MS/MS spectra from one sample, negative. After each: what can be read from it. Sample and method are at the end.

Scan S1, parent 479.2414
strong (>30%): 311.223 [C18H31O4- loss of C4H9O5P] 479.245 [precursor]
medium (5-30%): 59.014 [C2H3O2-] 78.959 [O3P-] 110.985 [CH4O4P-] 185.022 [C4H10O6P-] 197.118 [C11H17O3-] 199.134 [C11H19O3-] 211.134 [C12H19O3-] 293.213 [C18H29O3- loss of C4H11O6P] 312.225
weak (<5%): 129.093 [C7H13O2-] 171.103 [C9H15O3-] 181.124 [C11H17O2-]
Result: C22H40O9P-; most likely C22H41O9P as [M-H]-. No structure assigned. (p = 0.72). Collision energy 27.5.
Candidates for C22H41O9P [M-H]-, with the chance of each: 15% CCCCCC1OC1CC1OC1CCCCCCCC(=O)OCC(O)COP(=O)(O)OC (in silico); 85% other

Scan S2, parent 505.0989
strong (>30%): 255.030 271.025 300.027 [C15H8O7-•] 505.099 [precursor]
medium (5-30%): 151.004 243.030 [C13H7O5-] 272.029 301.034 445.077
weak (<5%): 178.999 227.035
Result: Tentatively Quercetin-3-O-glucosyl-6''-acetate, CC(=O)OCC1OC(Oc2c(-c3ccc(O)c(O)c3)oc3cc(O)cc(O)c3c2=O)C(O)C(O)C1O or a related isomer (C23H22O13, [M-H]-). Likely class: Flavonoids. (p = 0.56). Collision energy 27.5.
Candidates for C23H22O13 [M-H]-, with the chance of each: 56% Quercetin-3-O-glucosyl-6''-acetate, CC(=O)OCC1OC(Oc2c(-c3ccc(O)c(O)c3)oc3cc(O)cc(O)c3c2=O)C(O)C(O)C1O; 7% CC(=O)OC1C(Oc2c(-c3ccc(O)c(O)c3)oc3cc(O)cc(O)c3c2=O)OC(CO)C(O)C1O; 37% other

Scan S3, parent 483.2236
strong (>30%): 59.014 [C2H3O2-] 87.009 [C3H3O3-] 103.004 [C3H3O4-] 351.217
medium (5-30%): 71.014 [C3H3O2-] 95.050 [C6H7O-] 101.024 [C4H5O3-] 130.999 [C4H3O5-] 135.045 [C8H7O2-] 137.097 [C9H13O-] 352.221 423.224 465.178 483.231
Result: C24H35O10-; most likely C24H36O10 as [M-H]-. No structure assigned. (p = 0.92). Collision energy 27.5.
Candidates for C24H36O10 [M-H]-, with the chance of each: 13% CCCCCC(O)C=CC1C(O)CC(=O)C1CC=CCCCC(=O)OC(C(=O)O)C(O)C(=O)O (in silico); 87% other

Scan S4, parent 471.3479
strong (>30%): 471.348 [precursor]
weak (<5%): 59.014 [C2H3O2-] 61.988 71.014 [C3H3O2-] 78.959 427.360 [C29H47O2- loss of CO2] 453.338 [C30H45O3- loss of H2O]
Result: Ion formula probably C30H47O4-. (p = 0.89). Collision energy 27.5.

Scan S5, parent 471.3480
strong (>30%): 471.348 [precursor]
weak (<5%): 59.014 [C2H3O2-] 61.988 71.014 [C3H3O2-] 89.024 [C3H5O3-] 291.195
Result: Ion formula C30H47O4-; adduct and structure open. (p = 0.96). Collision energy 27.5.

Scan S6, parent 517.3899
strong (>30%): 59.014 [C2H3O2-]
medium (5-30%): 78.959 87.009 [C3H3O3-] 279.233 280.236
weak (<5%): 61.988 103.004 [C3H3O4-] 325.145
Result: Ion formula probably C32H53O5-. (p = 0.53). Collision energy 27.5.

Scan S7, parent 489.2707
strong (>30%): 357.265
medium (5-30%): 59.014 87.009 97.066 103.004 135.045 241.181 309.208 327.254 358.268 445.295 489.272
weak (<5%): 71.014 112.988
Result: C24H41O10-; most likely C24H42O10 as [M-H]-. No structure assigned. Collision energy 27.5.

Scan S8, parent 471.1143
strong (>30%): 177.019 [C9H5O4-]
medium (5-30%): 133.030 [C8H5O2-] 178.023
weak (<5%): 105.035
Result: Tentatively O=c1ccc2cc(OC3OC(COC4OCC(O)(CO)C4O)C(O)C(O)C3O)c(O)cc2o1 or a related isomer (C20H24O13, [M-H]-). (p = 0.52). Collision energy 27.5.
Candidates for C20H24O13 [M-H]-, with the chance of each: 7% O=c1ccc2cc(OC3OC(COC4OCC(O)(CO)C4O)C(O)C(O)C3O)c(O)cc2o1; 4% O=c1ccc2cc(O)c(OC3OC(COC4OCC(O)(CO)C4O)C(O)C(O)C3O)cc2o1; 89% other

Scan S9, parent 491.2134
strong (>30%): 59.014 [C2H3O2-] 135.045 [C8H7O2-]
medium (5-30%): 61.988 71.014 [C3H3O2-] 73.030 [C3H5O2-] 87.009 [C3H3O3-] 89.024 [C3H5O3-] 101.024 [C4H5O3-] 149.009 [C4H5O6-] 153.092 [C9H13O2-] 167.108 [C10H15O2-] 179.035 [C9H7O4-] 197.082 [C10H13O4-] 431.230
Result: Ion formula probably C22H35O12-. The call may need more than this one scan. (p = 0.64). Collision energy 27.5.

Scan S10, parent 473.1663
strong (>30%): 134.037 [C8H6O2-•] 160.017 175.040 [C10H7O3-] 193.051 [C10H9O4-] 473.166 [precursor]
medium (5-30%): 59.014 [C2H3O2-] 71.014 [C3H3O2-] 87.009 [C3H3O3-] 101.024 [C4H5O3-] 132.022 135.045 [C8H7O2-] 149.009 [C4H5O6-] 179.035 [C9H7O4-] 235.060
Result: Tentatively 6-Feruloylglucose 2,3,4-trihydroxy-3-methylbutylglycoside, COc1cc(C=CC(=O)OCC2OC(OCC(O)C(C)(O)CO)C(O)C(O)C2O)ccc1O or a related isomer (C21H30O12, [M-H]-). (p = 0.52). Collision energy 27.5.
Candidates for C21H30O12 [M-H]-, with the chance of each: 7% 6-Feruloylglucose 2,3,4-trihydroxy-3-methylbutylglycoside, COc1cc(C=CC(=O)OCC2OC(OCC(O)C(C)(O)CO)C(O)C(O)C2O)ccc1O; 3% COc1cc(C=CC(=O)OCC2OC(OCC(C)(O)C(O)CO)C(O)C(O)C2O)ccc1O (in silico); 90% other

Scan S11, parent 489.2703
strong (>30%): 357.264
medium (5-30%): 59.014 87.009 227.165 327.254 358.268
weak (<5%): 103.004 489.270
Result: C24H41O10-; most likely C24H42O10 as [M-H]-. No structure assigned. Collision energy 27.5.

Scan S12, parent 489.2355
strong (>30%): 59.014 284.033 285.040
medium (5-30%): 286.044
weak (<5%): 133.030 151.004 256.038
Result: Ion formula probably C23H37O11-. Collision energy 27.5.

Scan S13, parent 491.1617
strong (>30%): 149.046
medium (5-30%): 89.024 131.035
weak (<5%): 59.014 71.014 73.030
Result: Low-mass fragments fit 131.035 C5H7O4-, 89.024 C3H5O3-. Commonly read as 89.024 (lactate), though other structures fit. Ranked ion formulas (unconfirmed): C30H23N2O5-, score 0.27. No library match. Collision energy 27.5.

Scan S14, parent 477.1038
strong (>30%): 271.025 300.027 [C15H8O7-•] 315.051 [C16H11O7- loss of C6H10O5] 477.104 [precursor]
medium (5-30%): 243.030 [C13H7O5-] 255.030 299.020 301.031 316.054
weak (<5%): 59.014 [C2H3O2-] 272.029
Result: Tentatively Neochilenin, COc1c(-c2ccc(OC3OC(CO)C(O)C(O)C3O)c(O)c2)oc2cc(O)cc(O)c2c1=O or a related isomer (C22H22O12, [M-H]-). (p = 0.52). Collision energy 27.5.

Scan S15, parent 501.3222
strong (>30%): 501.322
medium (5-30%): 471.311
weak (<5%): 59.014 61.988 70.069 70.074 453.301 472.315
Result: Ion formula C30H45O6-; adduct and structure open. Collision energy 27.5.

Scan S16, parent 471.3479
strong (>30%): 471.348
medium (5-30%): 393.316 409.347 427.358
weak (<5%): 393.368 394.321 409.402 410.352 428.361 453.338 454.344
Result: C30H47O4-; most likely C30H48O4 as [M-H]-. No structure assigned. Collision energy 27.5.

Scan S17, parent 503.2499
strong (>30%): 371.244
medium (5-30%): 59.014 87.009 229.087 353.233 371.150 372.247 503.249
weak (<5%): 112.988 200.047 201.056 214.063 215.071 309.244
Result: Ion formula probably C24H39O11-. Collision energy 27.5.

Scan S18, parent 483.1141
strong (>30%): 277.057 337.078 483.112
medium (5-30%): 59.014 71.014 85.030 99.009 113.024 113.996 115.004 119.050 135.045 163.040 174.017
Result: Low-mass fragments fit 115.004 C4H3O4-, 113.024 C5H5O3-, 99.009 C4H3O3-, 85.030 C4H5O2-, 71.014 C3H3O2-, 59.014 C2H3O2-. Formula: undetermined. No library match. Collision energy 27.5.

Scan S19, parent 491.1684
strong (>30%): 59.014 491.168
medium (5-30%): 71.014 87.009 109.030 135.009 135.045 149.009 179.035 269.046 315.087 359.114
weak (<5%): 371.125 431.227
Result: Low-mass fragments fit 109.030 C6H5O2-, 87.009 C3H3O3-, 71.014 C3H3O2-, 59.014 C2H3O2-. Ranked ion formulas (unconfirmed): C23H27N2O10-, score 0.09. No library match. Collision energy 27.5.

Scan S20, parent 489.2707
strong (>30%): 59.014 [C2H3O2-] 61.988 71.014 [C3H3O2-] 89.024 [C3H5O3-] 192.043 [C10H8O4-•] 197.118 [C11H17O3-] 207.066 [C11H11O4-] 309.206
medium (5-30%): 101.025 [C4H5O3-] 113.024 [C5H5O3-] 133.030 [C8H5O2-] 135.046 [C8H7O2-] 285.038 480.536
Result: Ion formula probably C24H41O10-. (p = 0.61). Collision energy 27.5.

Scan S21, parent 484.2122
strong (>30%): 59.014 [C2H3O2-] 128.035 [C5H6NO3-] 143.046 [C5H7N2O3-] 160.007 [C5H6NO3S-] 254.078 272.089 [C10H14N3O6-] 306.077 [C10H16N3O6S- loss of C12H18O] 353.233 [C18H31N3O4-•]
medium (5-30%): 74.025 [C2H4NO2-] 87.009 [C3H3O3-] 99.056 [C4H7N2O-] 103.003 [C3H3O4-] 179.046 [C8H7N2O3-] 210.088 [C9H12N3O3-]
Result: C22H34N3O7S-; most likely C22H35N3O7S as [M-H]-. No structure assigned. (p = 0.73). Collision energy 27.5.

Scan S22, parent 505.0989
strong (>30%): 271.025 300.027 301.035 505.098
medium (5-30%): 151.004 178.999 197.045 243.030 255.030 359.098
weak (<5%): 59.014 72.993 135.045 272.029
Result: Tentatively Quercetin-3-O-glucosyl-6''-acetate, CC(=O)OCC1OC(Oc2c(-c3ccc(O)c(O)c3)oc3cc(O)cc(O)c3c2=O)C(O)C(O)C1O or a related isomer (C23H22O13, [M-H]-). Collision energy 27.5.

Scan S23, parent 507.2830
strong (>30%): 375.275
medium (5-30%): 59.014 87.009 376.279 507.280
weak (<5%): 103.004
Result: Low-mass fragments fit 87.009 C3H3O3-, 59.014 C2H3O2-. Formula: undetermined. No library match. Collision energy 27.5.

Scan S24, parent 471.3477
strong (>30%): 471.348 [precursor]
medium (5-30%): 71.014 [C3H3O2-] 413.306 453.337 [C30H45O3- loss of H2O]
weak (<5%): 57.035 [C3H5O-] 59.014 [C2H3O2-] 97.066 [C6H9O-] 391.301 [C28H39O- loss of C2H8O3] 395.295 405.317 [C29H41O- loss of CH6O3] 407.333 [C29H43O- loss of CH2O2 + H2O] 414.312 451.322 454.341
Result: C30H47O4-; most likely C30H48O4 as [M-H]-. No structure assigned. (p = 0.99). Collision energy 27.5.
Candidates for C30H48O4 [M-H]-, with the chance of each: 14% C=C(C)C1CCC2(CO)CCC3(C)C(CCC4C(C)(CCC(=O)O)C(C(=C)C)C(O)CC43C)C12; 86% other

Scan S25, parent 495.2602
strong (>30%): 59.014 [C2H3O2-] 289.217 [C19H29O2-] 333.207
medium (5-30%): 71.014 [C3H3O2-] 89.024 [C3H5O3-] 101.024 [C4H5O3-] 113.024 [C5H5O3-] 179.057 [C6H11O6-] 290.221 315.196 [C20H27O3- loss of C6H12O6] 334.210 375.218 [C22H31O5- loss of C4H8O4] 435.238 495.258 [precursor]
Result: C26H39O9-; most likely C26H40O9 as [M-H]-. No structure assigned. (p = 0.98). Collision energy 27.5.

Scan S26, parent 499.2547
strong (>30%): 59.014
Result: Low-mass fragments fit 59.014 C2H3O2-. Ranked ion formulas (unconfirmed): C25H39O10-, score 0.85. The first would be C25H40O10 as [M-H]-. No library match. Collision energy 27.5.

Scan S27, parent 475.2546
strong (>30%): 59.014 [C2H3O2-]
Result: Ion formula probably C23H39O10-. (p = 0.69). Collision energy 27.5.

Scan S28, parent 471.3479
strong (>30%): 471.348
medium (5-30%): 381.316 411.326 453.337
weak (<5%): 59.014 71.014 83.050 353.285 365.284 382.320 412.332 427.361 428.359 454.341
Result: Ion formula C30H47O4-; adduct and structure open. Collision energy 27.5.

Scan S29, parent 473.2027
strong (>30%): 59.014 [C2H3O2-] 135.045 [C8H7O2-] 149.009 [C4H5O6-] 179.035 [C9H7O4-]
medium (5-30%): 71.014 [C3H3O2-] 87.009 [C3H3O3-] 147.045 [C9H7O2-] 160.017 175.040 [C10H7O3-] 269.046 293.030 295.061 297.077 311.041
Result: Ion formula probably C22H33O11-. (p = 0.78). Collision energy 27.5.

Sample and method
Source given for the study: Pterocarpus macrocarpus
Instrument: Q Exactive
Study: Reference metabolome of Pterocarpus macrocarpus, several tissues, redundant spectra removed
